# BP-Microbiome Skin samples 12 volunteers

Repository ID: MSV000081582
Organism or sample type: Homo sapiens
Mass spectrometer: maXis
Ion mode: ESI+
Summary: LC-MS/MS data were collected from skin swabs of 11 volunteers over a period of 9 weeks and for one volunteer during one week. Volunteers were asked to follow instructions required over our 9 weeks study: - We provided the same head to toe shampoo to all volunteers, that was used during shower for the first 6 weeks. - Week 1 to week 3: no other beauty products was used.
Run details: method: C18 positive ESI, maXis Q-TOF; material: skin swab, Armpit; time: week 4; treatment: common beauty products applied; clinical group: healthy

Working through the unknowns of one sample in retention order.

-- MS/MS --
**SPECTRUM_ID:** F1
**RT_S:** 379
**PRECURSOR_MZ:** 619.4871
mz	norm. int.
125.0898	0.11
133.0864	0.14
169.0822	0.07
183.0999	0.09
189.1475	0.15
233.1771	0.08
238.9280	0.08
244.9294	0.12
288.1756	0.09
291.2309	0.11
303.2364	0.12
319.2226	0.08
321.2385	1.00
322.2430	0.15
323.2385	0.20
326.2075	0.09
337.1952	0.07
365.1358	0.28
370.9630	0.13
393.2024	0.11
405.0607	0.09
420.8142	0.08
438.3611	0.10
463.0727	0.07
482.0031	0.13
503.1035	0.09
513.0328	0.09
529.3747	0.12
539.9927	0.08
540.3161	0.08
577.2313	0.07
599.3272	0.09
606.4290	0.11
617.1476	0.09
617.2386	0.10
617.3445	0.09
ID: Best ion formula, uncertain: C36H68NaO6+. This ion alone may not settle the call. Estimated probability 0.87.
Annotated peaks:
m/z 323.2385 C23H31O+
m/z 321.2385 C18H34NaO3+
m/z 319.2226 C18H32NaO3+
m/z 189.1475 C10H21O3+
m/z 169.0822 C7H14NaO3+

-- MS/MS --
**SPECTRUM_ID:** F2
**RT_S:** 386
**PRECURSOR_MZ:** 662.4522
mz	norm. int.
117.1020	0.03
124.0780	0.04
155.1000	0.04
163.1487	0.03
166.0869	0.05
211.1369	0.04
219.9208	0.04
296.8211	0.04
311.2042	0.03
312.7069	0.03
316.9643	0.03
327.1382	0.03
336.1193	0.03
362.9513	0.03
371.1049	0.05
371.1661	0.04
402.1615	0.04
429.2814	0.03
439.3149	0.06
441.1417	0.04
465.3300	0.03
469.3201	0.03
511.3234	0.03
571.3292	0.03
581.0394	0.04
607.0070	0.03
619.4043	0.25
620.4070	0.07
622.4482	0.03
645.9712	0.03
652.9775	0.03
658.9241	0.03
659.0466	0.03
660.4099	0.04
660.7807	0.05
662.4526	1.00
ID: By mass alone: 163.1487 C12H19+, 117.1020 C5H13N2O+.

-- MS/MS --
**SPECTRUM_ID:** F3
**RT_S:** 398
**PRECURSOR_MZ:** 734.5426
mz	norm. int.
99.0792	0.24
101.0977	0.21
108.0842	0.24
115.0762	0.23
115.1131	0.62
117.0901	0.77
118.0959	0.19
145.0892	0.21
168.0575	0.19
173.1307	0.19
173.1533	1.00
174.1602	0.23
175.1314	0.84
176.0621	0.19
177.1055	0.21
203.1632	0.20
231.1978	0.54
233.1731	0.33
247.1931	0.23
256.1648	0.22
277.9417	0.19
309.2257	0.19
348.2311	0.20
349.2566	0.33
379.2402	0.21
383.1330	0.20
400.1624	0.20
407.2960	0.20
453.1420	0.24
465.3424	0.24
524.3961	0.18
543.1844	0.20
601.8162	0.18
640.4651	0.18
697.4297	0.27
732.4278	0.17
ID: By mass alone: 174.1602 C8H20N3O+, 115.0762 C6H11O2+. Tentative formulas, best first: C39H76NO11+, score 0.10.

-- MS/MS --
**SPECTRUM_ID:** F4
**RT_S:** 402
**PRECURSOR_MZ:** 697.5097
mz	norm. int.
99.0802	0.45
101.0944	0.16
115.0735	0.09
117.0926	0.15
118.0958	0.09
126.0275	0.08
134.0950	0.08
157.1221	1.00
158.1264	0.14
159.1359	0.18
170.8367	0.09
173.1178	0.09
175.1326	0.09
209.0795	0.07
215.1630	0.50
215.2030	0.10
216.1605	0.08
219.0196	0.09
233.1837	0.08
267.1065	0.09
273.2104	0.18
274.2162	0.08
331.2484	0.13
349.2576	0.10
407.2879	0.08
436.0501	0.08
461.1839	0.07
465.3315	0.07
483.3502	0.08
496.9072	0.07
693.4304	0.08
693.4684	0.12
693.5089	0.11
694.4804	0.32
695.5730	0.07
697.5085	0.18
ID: Best ion formula, uncertain: C36H73O12+. Estimated probability 0.71.
Possible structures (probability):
C=CCOCC(C)OCC(C)OCC(C)OCC(C)OCC(C)OCC(C)OCC(C)OCC(C)OCC(C)OCC(C)OCC(C)O as [M+H]+ (in silico) 13%
PPG (12), CC(O)COC(C)COC(C)COC(C)COC(C)COC(C)COC(C)COC(C)COC(C)COC(C)COC(C)COC(C)CO as [M+H-H2O]+ 3%
C=CCOC(C)COC(C)COC(C)COC(C)COC(C)COC(C)COC(C)COC(C)COC(C)COC(C)COC(C)CO as [M+H]+ (in silico) 3%
none of these 81%
Annotated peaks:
m/z 697.5085 precursor
m/z 483.3502 C24H51O9+
m/z 349.2576 C18H37O6+
m/z 331.2484 C18H35O5+
m/z 267.1065 C10H19O8+
m/z 215.1630 C12H23O3+
m/z 209.0795 C11H13O4+
m/z 175.1326 C9H19O3+
m/z 173.1178 C9H17O3+
m/z 157.1221 C9H17O2+
m/z 99.0802 C6H11O+

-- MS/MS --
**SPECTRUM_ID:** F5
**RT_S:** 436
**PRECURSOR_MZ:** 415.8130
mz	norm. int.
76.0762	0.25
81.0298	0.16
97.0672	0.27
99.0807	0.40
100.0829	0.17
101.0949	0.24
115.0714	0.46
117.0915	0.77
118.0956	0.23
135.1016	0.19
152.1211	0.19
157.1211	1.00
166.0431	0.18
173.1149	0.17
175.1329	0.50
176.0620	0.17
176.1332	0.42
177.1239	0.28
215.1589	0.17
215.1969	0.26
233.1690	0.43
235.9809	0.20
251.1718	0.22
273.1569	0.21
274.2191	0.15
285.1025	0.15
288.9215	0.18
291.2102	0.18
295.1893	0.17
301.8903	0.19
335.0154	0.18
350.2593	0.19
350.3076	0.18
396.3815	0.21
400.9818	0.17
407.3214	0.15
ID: By mass alone: 135.1016 C6H15O3+, 76.0762 C3H10NO+.

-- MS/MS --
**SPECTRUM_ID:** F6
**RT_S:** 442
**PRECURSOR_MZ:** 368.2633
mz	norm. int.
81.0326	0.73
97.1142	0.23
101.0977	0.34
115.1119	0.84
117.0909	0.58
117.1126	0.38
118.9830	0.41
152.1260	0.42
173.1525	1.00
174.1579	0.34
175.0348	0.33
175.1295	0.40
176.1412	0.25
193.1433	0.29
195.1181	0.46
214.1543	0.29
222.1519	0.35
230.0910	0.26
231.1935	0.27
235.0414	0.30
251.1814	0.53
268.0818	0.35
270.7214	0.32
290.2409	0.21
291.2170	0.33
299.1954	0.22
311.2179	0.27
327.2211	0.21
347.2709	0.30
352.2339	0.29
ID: By mass alone: 117.1126 C4H13N4+. Tentative formulas, best first: C21H38NO2S+, score 0.11.

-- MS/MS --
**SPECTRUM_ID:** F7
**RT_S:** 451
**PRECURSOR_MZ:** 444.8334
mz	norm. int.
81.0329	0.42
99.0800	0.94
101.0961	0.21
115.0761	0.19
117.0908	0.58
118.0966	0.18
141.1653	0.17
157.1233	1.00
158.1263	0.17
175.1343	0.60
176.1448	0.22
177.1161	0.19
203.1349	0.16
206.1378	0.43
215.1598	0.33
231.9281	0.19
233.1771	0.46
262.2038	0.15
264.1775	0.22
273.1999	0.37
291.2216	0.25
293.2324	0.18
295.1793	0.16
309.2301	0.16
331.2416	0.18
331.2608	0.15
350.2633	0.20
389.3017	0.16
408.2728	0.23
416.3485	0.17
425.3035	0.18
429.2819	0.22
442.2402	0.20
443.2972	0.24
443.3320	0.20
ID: By mass alone: 157.1233 C9H17O2+, 115.0761 C6H11O2+.

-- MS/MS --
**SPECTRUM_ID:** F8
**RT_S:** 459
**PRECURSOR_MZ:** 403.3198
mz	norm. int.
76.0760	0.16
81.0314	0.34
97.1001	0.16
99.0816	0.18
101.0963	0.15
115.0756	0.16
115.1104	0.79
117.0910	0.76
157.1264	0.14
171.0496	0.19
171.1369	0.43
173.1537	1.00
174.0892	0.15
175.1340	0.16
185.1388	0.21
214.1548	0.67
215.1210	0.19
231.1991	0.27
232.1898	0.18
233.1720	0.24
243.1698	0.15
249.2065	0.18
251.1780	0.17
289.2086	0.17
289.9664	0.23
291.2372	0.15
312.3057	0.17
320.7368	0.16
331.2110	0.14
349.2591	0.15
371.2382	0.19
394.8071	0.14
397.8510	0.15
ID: By mass alone: 99.0816 C6H11O+, 97.1001 C7H13+, 76.0760 C3H10NO+.
